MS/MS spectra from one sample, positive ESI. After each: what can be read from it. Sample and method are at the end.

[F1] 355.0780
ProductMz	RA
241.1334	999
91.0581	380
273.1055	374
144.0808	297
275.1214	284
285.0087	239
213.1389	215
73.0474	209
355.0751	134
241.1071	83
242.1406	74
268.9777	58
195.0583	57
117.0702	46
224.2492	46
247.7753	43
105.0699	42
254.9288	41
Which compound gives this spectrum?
Precursor loses SO3 to 275.1214. Small ions: 144.0808 C10H10N+. No confident formula. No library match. RT = 10.0 min

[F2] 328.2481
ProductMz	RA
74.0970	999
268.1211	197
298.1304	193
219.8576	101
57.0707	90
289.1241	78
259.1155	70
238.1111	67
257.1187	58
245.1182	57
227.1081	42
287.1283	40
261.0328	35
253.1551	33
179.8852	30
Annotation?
Tentative composition C18H34NO4+. A better scan would help confirm this. RT = 9.7 min.
Peak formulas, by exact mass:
m/z 57.0707 C4H9+
m/z 74.0970 C4H12N+

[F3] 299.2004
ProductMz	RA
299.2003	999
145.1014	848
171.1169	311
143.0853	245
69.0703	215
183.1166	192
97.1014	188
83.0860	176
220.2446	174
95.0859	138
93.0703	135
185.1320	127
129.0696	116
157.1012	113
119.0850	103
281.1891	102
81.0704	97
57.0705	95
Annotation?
[M+H-H2O]+ of C20H28O3; best candidate, uncertain: CC(C)(O)c1ccc2c(c1)CCC1C(C)(C(=O)O)CCCC21C. RT = 10.6 min.
Peak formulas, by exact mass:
m/z 57.0705 C4H9+
m/z 69.0703 C5H9+
m/z 81.0704 C6H9+
m/z 83.0860 C6H11+
m/z 93.0703 C7H9+
m/z 95.0859 C7H11+
m/z 97.1014 C7H13+
m/z 119.0850 C9H11+
m/z 129.0696 C10H9+
m/z 143.0853 C11H11+
m/z 145.1014 C11H13+
m/z 157.1012 C12H13+
m/z 171.1169 C13H15+
m/z 183.1166 C14H15+
m/z 299.2003 C20H27O2+ precursor
Candidates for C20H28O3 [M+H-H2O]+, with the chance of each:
CC(C)(O)c1ccc2c(c1)CCC1C(C)(C(=O)O)CCCC21C 0.69
not listed 0.31

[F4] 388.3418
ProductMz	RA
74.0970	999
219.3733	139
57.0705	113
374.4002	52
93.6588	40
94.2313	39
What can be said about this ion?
Composition C22H46NO4+; not identified further. RT = 9.3 min.
Peak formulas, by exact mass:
m/z 57.0705 C4H9+
m/z 74.0970 C4H12N+

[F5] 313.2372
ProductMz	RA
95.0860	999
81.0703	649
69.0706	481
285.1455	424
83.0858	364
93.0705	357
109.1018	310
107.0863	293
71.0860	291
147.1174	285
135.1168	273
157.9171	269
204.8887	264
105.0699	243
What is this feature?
C18H33O4+; most likely C18H32O4 as [M+H]+. No structure assigned. RT = 10.6 min.
Peak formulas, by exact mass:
m/z 69.0706 C5H9+
m/z 71.0860 C5H11+
m/z 81.0703 C6H9+
m/z 83.0858 C6H11+
m/z 93.0705 C7H9+
m/z 95.0860 C7H11+
m/z 105.0699 C8H9+
m/z 107.0863 C8H11+
m/z 109.1018 C8H13+
m/z 135.1168 C10H15+
m/z 147.1174 C11H15+

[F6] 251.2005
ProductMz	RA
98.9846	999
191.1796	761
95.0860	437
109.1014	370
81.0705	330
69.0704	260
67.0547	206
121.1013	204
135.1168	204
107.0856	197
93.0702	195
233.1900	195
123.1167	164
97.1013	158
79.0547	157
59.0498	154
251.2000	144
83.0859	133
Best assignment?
[M+H]+ of C16H26O2; best candidate, uncertain: Sclareolide, CC1(C)CCCC2(C)C1CCC1(C)OC(=O)CC12. Likely class: Naphthofurans. RT = 10.7 min.
Peak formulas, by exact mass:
m/z 59.0498 C3H7O+
m/z 67.0547 C5H7+
m/z 69.0704 C5H9+
m/z 79.0547 C6H7+
m/z 81.0705 C6H9+
m/z 83.0859 C6H11+
m/z 93.0702 C7H9+
m/z 95.0860 C7H11+
m/z 97.1013 C7H13+
m/z 107.0856 C8H11+
m/z 109.1014 C8H13+
m/z 121.1013 C9H13+
m/z 123.1167 C9H15+
m/z 135.1168 C10H15+
m/z 191.1796 C14H23+
m/z 233.1900 C16H25O+
m/z 251.2000 C16H27O2+ precursor
Candidates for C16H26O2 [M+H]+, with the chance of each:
Sclareolide, CC1(C)CCCC2(C)C1CCC1(C)OC(=O)CC12 0.62
CC1CCC2C(C)(C)CCCC23OC(=O)CC13C 0.07
CC1CC2C(C)(C)CCCC2(C)C2CC(=O)OC12 0.06
CC1CCC2C(C)(C)CCCC23CC(=O)OC13C 0.05
CC1CCCC2(C)C1CCC(C)C21CCC(=O)O1 0.03
not listed 0.17

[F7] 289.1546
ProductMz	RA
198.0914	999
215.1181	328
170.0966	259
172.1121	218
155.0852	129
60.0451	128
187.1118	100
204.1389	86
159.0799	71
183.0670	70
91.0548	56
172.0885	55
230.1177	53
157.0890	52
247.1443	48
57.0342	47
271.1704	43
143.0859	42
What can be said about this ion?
Tentative composition C16H21N2O3+. RT = 10.5 min.
Peak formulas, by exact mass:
m/z 57.0342 C3H5O+
m/z 60.0451 C2H6NO+
m/z 91.0548 C7H7+
m/z 143.0859 C11H11+
m/z 155.0852 C12H11+
m/z 159.0799 C11H11O+
m/z 170.0966 C12H12N+
m/z 172.1121 C12H14N+
m/z 187.1118 C13H15O+
m/z 198.0914 C13H12NO+
m/z 204.1389 C13H18NO+
m/z 215.1181 C13H15N2O+
m/z 230.1177 C14H16NO2+
m/z 247.1443 C14H19N2O2+

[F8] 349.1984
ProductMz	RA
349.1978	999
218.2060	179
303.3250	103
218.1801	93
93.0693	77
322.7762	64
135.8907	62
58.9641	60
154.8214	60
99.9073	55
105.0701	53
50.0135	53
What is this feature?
Tentative composition C18H30NaO5+. This ion alone may not settle the call. RT = 8.5 min

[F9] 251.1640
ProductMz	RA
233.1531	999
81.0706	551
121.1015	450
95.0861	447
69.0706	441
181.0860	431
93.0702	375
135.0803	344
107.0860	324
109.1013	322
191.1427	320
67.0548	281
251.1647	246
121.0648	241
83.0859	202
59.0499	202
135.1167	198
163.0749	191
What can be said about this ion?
C15H23O3+; most likely C15H22O3 as [M+H]+. No structure assigned. RT = 9.3 min.
Peak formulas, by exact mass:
m/z 59.0499 C3H7O+
m/z 67.0548 C5H7+
m/z 69.0706 C5H9+
m/z 81.0706 C6H9+
m/z 83.0859 C6H11+
m/z 93.0702 C7H9+
m/z 95.0861 C7H11+
m/z 107.0860 C8H11+
m/z 109.1013 C8H13+
m/z 121.0648 C8H9O+
m/z 121.1015 C9H13+
m/z 135.0803 C9H11O+
m/z 135.1167 C10H15+
m/z 163.0749 C10H11O2+
m/z 181.0860 C10H13O3+
m/z 191.1427 C13H19O+
m/z 251.1647 C15H23O3+ precursor

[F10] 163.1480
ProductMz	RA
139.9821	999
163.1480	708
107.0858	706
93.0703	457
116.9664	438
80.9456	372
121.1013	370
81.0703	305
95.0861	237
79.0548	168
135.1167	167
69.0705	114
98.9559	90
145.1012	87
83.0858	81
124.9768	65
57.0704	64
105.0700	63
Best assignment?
Composition C12H19+; not identified further. RT = 9.0 min.
Peak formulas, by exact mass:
m/z 57.0704 C4H9+
m/z 69.0705 C5H9+
m/z 79.0548 C6H7+
m/z 81.0703 C6H9+
m/z 83.0858 C6H11+
m/z 93.0703 C7H9+
m/z 95.0861 C7H11+
m/z 105.0700 C8H9+
m/z 107.0858 C8H11+
m/z 121.1013 C9H13+
m/z 135.1167 C10H15+
m/z 163.1480 C12H19+ precursor

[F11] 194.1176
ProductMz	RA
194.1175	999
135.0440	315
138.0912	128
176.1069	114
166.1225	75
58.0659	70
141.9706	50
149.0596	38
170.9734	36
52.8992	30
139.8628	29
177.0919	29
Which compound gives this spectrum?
C11H16NO2+; most likely C11H15NO2 as [M+H]+. No structure assigned. RT = 8.9 min.
Peak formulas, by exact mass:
m/z 58.0659 C3H8N+
m/z 135.0440 C8H7O2+
m/z 138.0912 C8H12NO+
m/z 149.0596 C9H9O2+
m/z 166.1225 C10H16NO+
m/z 176.1069 C11H14NO+
m/z 177.0919 C11H13O2+
m/z 194.1175 C11H16NO2+ precursor

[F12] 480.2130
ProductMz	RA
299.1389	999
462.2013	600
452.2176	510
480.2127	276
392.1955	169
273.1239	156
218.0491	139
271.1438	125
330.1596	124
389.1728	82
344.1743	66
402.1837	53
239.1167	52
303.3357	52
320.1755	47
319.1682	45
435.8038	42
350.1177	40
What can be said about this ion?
C26H30N3O6+; most likely C26H29N3O6 as [M+H]+. No structure assigned. RT = 10.4 min

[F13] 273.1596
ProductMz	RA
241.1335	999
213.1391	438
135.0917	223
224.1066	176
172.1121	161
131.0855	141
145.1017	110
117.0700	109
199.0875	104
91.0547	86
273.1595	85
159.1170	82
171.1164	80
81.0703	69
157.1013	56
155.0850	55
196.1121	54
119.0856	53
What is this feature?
Tentative composition C16H21N2O2+. RT = 9.1 min.
Peak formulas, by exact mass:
m/z 81.0703 C6H9+
m/z 91.0547 C7H7+
m/z 117.0700 C9H9+
m/z 119.0856 C9H11+
m/z 131.0855 C10H11+
m/z 135.0917 C8H11N2+
m/z 145.1017 C11H13+
m/z 155.0850 C12H11+
m/z 157.1013 C12H13+
m/z 159.1170 C12H15+
m/z 171.1164 C13H15+
m/z 172.1121 C12H14N+
m/z 196.1121 C14H14N+
m/z 199.0875 C12H11N2O+
m/z 213.1391 C14H17N2+
m/z 241.1335 C15H17N2O+
m/z 273.1595 C16H21N2O2+ precursor

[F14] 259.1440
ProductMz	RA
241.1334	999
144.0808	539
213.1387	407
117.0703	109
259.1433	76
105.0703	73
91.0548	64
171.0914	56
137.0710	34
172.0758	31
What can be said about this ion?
C15H19N2O2+; most likely C15H18N2O2 as [M+H]+. No structure assigned. RT = 8.3 min.
Peak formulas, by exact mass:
m/z 91.0548 C7H7+
m/z 105.0703 C8H9+
m/z 117.0703 C9H9+
m/z 144.0808 C10H10N+
m/z 171.0914 C11H11N2+
m/z 213.1387 C14H17N2+
m/z 241.1334 C15H17N2O+
m/z 259.1433 C15H19N2O2+ precursor

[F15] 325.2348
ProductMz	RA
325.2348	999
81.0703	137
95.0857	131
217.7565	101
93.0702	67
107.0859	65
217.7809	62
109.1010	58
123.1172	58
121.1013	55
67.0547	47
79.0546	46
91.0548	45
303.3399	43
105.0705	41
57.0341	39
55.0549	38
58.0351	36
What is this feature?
Small ions: 123.1172 C9H15+, 121.1013 C9H13+, 107.0859 C8H11+, 105.0705 C8H9+, 95.0857 C7H11+, 93.0702 C7H9+, 91.0548 C7H7+, 81.0703 C6H9+, 79.0546 C6H7+, 67.0547 C5H7+, 57.0341 C3H5O+. Possible markers: 91.0548 (benzyl or tropylium). No confident formula. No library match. RT = 7.8 min

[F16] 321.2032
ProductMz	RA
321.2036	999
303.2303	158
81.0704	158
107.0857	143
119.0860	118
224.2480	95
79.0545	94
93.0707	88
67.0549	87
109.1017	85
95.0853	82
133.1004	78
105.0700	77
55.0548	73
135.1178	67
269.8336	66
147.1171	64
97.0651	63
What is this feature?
Tentative composition C17H30NaO4+. This ion alone may not settle the call. RT = 9.3 min.
Peak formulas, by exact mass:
m/z 55.0548 C4H7+
m/z 67.0549 C5H7+
m/z 79.0545 C6H7+
m/z 81.0704 C6H9+
m/z 93.0707 C7H9+
m/z 95.0853 C7H11+
m/z 97.0651 C6H9O+
m/z 105.0700 C8H9+
m/z 107.0857 C8H11+
m/z 109.1017 C8H13+
m/z 119.0860 C9H11+
m/z 135.1178 C10H15+
m/z 147.1171 C11H15+
m/z 321.2036 C17H30NaO4+ precursor

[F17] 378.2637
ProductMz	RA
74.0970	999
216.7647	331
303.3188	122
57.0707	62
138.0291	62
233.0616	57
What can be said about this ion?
[2M+NH4]+ of C11H16O2; best candidate, uncertain: Dihydroactinidiolide, CC1(C)CCCC2(C)OC(=O)C=C12. This ion alone may not settle the call. RT = 9.8 min.
Peak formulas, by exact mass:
m/z 57.0707 C4H9+
m/z 74.0970 C4H12N+

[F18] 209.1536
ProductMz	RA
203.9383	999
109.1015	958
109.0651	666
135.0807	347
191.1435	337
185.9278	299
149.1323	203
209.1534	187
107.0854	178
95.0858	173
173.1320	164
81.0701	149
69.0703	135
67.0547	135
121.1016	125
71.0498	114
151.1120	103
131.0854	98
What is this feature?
C13H21O2+; most likely C13H20O2 as [M+H]+. No structure assigned. RT = 7.7 min.
Peak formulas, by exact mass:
m/z 67.0547 C5H7+
m/z 69.0703 C5H9+
m/z 71.0498 C4H7O+
m/z 81.0701 C6H9+
m/z 95.0858 C7H11+
m/z 107.0854 C8H11+
m/z 109.0651 C7H9O+
m/z 109.1015 C8H13+
m/z 121.1016 C9H13+
m/z 131.0854 C10H11+
m/z 135.0807 C9H11O+
m/z 149.1323 C11H17+
m/z 151.1120 C10H15O+
m/z 173.1320 C13H17+
m/z 191.1435 C13H19O+
m/z 209.1534 C13H21O2+ precursor

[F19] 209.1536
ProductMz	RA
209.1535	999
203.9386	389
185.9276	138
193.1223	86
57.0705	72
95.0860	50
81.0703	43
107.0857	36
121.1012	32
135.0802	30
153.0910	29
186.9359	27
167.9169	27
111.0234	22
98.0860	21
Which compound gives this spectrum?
Composition C13H21O2+; not identified further. A better scan would help confirm this. RT = 10.5 min

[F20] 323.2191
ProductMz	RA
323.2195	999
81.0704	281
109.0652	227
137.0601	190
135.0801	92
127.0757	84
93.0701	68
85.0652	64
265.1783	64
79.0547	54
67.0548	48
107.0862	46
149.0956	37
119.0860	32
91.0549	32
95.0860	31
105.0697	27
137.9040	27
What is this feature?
Small ions: 127.0757 C7H11O2+, 119.0860 C9H11+, 109.0652 C7H9O+, 107.0862 C8H11+, 95.0860 C7H11+, 93.0701 C7H9+, 91.0549 C7H7+, 85.0652 C5H9O+, 81.0704 C6H9+, 79.0547 C6H7+, 67.0548 C5H7+. Tentative formulas, best first: C17H32NaO4+, score 0.12. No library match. RT = 8.4 min

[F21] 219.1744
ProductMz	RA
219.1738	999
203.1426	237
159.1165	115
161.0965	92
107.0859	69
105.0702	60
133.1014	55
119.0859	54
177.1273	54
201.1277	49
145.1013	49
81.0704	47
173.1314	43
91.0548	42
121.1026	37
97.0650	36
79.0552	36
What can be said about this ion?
Composition C15H23O+; not identified further. RT = 9.5 min.
Peak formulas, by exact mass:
m/z 79.0552 C6H7+
m/z 81.0704 C6H9+
m/z 91.0548 C7H7+
m/z 97.0650 C6H9O+
m/z 105.0702 C8H9+
m/z 107.0859 C8H11+
m/z 119.0859 C9H11+
m/z 133.1014 C10H13+
m/z 145.1013 C11H13+
m/z 159.1165 C12H15+
m/z 161.0965 C11H13O+
m/z 177.1273 C12H17O+
m/z 219.1738 C15H23O+ precursor

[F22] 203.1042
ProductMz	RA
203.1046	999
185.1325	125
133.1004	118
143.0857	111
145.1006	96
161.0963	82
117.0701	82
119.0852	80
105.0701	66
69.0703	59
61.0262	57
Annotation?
Tentative composition C11H16NaO2+. A better scan would help confirm this. RT = 9.0 min.
Peak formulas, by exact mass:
m/z 69.0703 C5H9+
m/z 105.0701 C8H9+
m/z 117.0701 C9H9+
m/z 119.0852 C9H11+
m/z 143.0857 C11H11+
m/z 145.1006 C11H13+
m/z 161.0963 C11H13O+
m/z 203.1046 C11H16NaO2+ precursor

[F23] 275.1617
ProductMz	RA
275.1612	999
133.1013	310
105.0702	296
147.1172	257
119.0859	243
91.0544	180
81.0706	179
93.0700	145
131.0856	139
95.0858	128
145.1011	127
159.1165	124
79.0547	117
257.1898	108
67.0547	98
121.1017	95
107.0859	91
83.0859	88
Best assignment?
Tentative composition C15H24NaO3+. A better scan would help confirm this. RT = 10.4 min.
Peak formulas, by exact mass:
m/z 67.0547 C5H7+
m/z 79.0547 C6H7+
m/z 81.0706 C6H9+
m/z 83.0859 C6H11+
m/z 91.0544 C7H7+
m/z 93.0700 C7H9+
m/z 95.0858 C7H11+
m/z 105.0702 C8H9+
m/z 107.0859 C8H11+
m/z 119.0859 C9H11+
m/z 121.1017 C9H13+
m/z 131.0856 C10H11+
m/z 133.1013 C10H13+
m/z 145.1011 C11H13+
m/z 147.1172 C11H15+
m/z 159.1165 C12H15+
m/z 275.1612 C15H24NaO3+ precursor

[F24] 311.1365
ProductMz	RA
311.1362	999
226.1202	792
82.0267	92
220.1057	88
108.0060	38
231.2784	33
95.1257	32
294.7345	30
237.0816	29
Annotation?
Tentative composition C16H20N2NaO3+. RT = 10.4 min.
Peak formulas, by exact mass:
m/z 82.0267 C2H5NNaO+
m/z 108.0060 C3H3NNaO2+
m/z 226.1202 C13H17NNaO+
m/z 311.1362 C16H20N2NaO3+ precursor

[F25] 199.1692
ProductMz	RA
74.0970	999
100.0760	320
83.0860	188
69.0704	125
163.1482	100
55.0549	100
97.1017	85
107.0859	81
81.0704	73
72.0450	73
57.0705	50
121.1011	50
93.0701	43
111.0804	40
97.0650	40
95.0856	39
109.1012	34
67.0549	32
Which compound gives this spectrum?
C12H23O2+; most likely C12H22O2 as [M+H]+. No structure assigned. Some main peaks are unassigned, so the spectrum may be mixed. RT = 9.0 min

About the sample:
Organism: Oscillatoria acuminata PCC 6304
Acquired on: Q Exactive HF
Preparation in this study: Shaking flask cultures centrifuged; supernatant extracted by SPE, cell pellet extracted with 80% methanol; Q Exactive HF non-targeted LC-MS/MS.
Run details: material: culture supernatant; setting: shaking flask culture; extract: solid phase extraction
Title: Non-targeted metabolomics with extracts of 20 cyanobacterial strains - contribution to microbeMASST
MassIVE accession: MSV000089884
